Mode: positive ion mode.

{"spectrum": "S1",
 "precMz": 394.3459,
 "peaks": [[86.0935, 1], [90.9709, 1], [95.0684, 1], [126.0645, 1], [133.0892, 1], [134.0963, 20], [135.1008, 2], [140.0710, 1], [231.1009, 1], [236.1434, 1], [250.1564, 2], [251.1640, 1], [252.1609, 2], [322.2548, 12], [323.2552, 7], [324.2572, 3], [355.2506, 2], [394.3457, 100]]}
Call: Ion formula C28H44N+; adduct and structure open. A better scan would help confirm this. Observed at 9.7 min.

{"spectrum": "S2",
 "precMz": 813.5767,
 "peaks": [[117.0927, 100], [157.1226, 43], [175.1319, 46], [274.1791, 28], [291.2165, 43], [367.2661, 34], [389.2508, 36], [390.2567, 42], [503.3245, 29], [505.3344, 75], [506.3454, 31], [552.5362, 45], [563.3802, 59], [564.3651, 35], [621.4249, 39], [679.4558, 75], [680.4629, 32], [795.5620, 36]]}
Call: Fragments with one fitting formula: 157.1226 C9H17O2+. Observed at 9.3 min.

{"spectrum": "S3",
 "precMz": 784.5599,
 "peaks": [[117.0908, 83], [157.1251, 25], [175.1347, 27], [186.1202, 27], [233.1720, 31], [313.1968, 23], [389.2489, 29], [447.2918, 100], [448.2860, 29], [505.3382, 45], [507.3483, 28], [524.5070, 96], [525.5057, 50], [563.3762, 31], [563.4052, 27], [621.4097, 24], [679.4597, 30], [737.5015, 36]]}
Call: Fragments with one fitting formula: 117.0908 C6H13O2+. Observed at 9.2 min.

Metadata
Organism: Mus musculus
Instrument: impact
Sample: extract: methanol-water (1:1); method: C18 RP-UHPLC, Bruker Maxis Impact, positive ESI; material: caecum tissue; health: healthy
Study: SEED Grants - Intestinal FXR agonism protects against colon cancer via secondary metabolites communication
Keywords: SEED Grants, Mouse, GNPS, Metabolomics
